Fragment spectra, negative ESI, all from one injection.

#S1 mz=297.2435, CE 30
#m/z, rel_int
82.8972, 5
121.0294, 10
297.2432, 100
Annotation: Composition C18H33O3-; not identified further. A better scan would help confirm this. The spectrum may be mixed. Eluted at 17.3 min.

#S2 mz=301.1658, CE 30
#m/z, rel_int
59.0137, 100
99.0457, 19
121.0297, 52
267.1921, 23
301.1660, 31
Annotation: Best ion formula, uncertain: C15H25O6-. (p = 0.72) The spectrum may be mixed. Eluted at 17.3 min.
Peaks:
59.0137 = C2H3O2-
99.0457 = C5H7O2-
121.0297 = C7H5O2- loss of C8H20O4
301.1660 = precursor

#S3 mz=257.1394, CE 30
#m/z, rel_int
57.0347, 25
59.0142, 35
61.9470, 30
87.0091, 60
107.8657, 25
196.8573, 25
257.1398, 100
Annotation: Best ion formula, uncertain: C13H21O5-. (p = 0.59) The spectrum may be mixed. Eluted at 17.3 min.
Peaks:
57.0347 = C3H5O-
59.0142 = C2H3O2- loss of C11H18O3
87.0091 = C3H3O3- loss of C10H18O2
257.1398 = precursor

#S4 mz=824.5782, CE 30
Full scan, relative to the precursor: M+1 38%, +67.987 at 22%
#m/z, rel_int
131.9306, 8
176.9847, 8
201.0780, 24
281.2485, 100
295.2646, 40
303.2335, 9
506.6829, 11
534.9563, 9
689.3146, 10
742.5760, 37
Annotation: Probably PE O-38:2, C43H84NO7P, as [M-H+HCOONa]-. This ion alone may not settle the call. (p = 0.80). Eluted at 17.3 min.
Peaks:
281.2485 = C18H33O2-
295.2646 = C19H35O2-
303.2335 = C20H31O2-
742.5760 = C42H81NO7P- loss of C2H3NaO2

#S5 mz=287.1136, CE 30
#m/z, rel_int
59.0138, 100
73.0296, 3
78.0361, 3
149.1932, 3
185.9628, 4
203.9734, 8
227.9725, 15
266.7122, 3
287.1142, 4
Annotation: Best ion formula, uncertain: C13H19O7-. (p = 0.56) The spectrum may be mixed. Eluted at 17.3 min.
Peaks:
59.0138 = C2H3O2-
287.1142 = precursor

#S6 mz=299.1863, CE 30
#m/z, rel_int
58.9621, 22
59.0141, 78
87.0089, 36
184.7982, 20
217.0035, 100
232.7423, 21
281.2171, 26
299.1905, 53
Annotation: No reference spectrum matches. Formula: undetermined. The spectrum may be mixed. Eluted at 17.3 min.

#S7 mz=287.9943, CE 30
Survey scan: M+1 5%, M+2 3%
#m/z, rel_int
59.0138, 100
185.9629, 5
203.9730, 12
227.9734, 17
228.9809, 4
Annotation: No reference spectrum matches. Tentative formulas, best first: C8H8N3O5P2-, score 0.55; C6H11NO8PS-, score 0.15. Top candidate: [M-H]- of C8H9N3O5P2. Assuming C8H8N3O5P2-: main product ions: 227.9734 C6H4N3O3P2-, 203.9730 C4H4N3O3P2-, 59.0138 C2H3O2-. Neutral losses: C2H4O2 to 227.9734. Eluted at 17.3 min.

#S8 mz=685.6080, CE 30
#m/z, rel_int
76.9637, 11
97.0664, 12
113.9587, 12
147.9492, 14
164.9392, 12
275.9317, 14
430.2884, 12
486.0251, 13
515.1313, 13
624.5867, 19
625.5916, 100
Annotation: Likely inorganic or metal-containing ion. (p = 0.65) The spectrum may be mixed. Eluted at 17.3 min.

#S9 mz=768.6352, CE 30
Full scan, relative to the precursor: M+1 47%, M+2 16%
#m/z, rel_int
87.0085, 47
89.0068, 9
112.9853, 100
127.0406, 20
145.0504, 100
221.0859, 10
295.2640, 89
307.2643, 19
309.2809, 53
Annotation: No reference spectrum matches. Formula: undetermined. Eluted at 17.3 min.

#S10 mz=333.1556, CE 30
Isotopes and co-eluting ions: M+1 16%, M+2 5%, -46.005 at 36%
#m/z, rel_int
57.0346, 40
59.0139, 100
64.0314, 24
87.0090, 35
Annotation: Best ion formula, uncertain: C15H25O8-. (p = 0.57). Eluted at 17.3 min.
Peaks:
57.0346 = C3H5O-
59.0139 = C2H3O2-
64.0314 = C5H4-•
87.0090 = C3H3O3-

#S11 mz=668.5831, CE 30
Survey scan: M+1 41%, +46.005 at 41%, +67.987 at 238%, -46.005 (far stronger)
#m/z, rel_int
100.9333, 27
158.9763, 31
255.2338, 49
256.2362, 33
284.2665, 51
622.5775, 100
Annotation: Best ion formula, uncertain: C40H78NO6-. (p = 0.72). Eluted at 17.3 min.
Peaks:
255.2338 = C16H31O2-
622.5775 = C39H76NO4- loss of CH2O2

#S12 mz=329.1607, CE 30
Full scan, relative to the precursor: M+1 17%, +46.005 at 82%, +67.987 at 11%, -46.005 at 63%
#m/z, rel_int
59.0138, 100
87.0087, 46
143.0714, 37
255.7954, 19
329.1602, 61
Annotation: Best ion formula, uncertain: C16H25O7-. A better scan would help confirm this. (p = 0.84). Eluted at 17.3 min.
Peaks:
59.0138 = C2H3O2-
87.0087 = C3H3O3-
143.0714 = C7H11O3- loss of C9H14O4
329.1602 = precursor

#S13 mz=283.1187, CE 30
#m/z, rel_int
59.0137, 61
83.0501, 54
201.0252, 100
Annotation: Composition C14H19O6-; not identified further. A better scan would help confirm this. (p = 0.94) The spectrum may be mixed. Eluted at 17.3 min.
Peaks:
59.0137 = C2H3O2-
83.0501 = C5H7O-

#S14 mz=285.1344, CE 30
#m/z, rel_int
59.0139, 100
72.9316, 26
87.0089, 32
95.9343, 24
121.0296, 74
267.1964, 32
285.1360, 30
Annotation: Best ion formula, uncertain: C14H21O6-. (p = 0.57) The spectrum may be mixed. Eluted at 17.3 min.
Peaks:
59.0139 = C2H3O2-
87.0089 = C3H3O3- loss of C11H18O3
121.0296 = C7H5O2- loss of C7H16O4
285.1360 = precursor

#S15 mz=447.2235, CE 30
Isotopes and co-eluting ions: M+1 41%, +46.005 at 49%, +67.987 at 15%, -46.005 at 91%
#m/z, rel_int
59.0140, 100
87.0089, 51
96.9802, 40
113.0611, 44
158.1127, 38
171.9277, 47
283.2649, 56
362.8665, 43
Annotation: Best ion formula, uncertain: C21H35O10-. (p = 0.66). Eluted at 17.3 min.
Peaks:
59.0140 = C2H3O2-
87.0089 = C3H3O3-
113.0611 = C6H9O2-

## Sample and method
Source: Caenorhabditis elegans
Instrument: Thermo Orbitrap ID-X Tribrid
Study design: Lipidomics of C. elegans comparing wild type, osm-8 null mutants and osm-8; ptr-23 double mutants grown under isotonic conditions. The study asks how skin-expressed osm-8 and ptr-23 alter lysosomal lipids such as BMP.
This injection: genotype: osm-8(dr170) mutant; material: whole worms (day 1 adults); method: negative mode lipidomics, C18; time: day 1 adult; medium: NGM plates with OP50, 51 mM NaCl
Data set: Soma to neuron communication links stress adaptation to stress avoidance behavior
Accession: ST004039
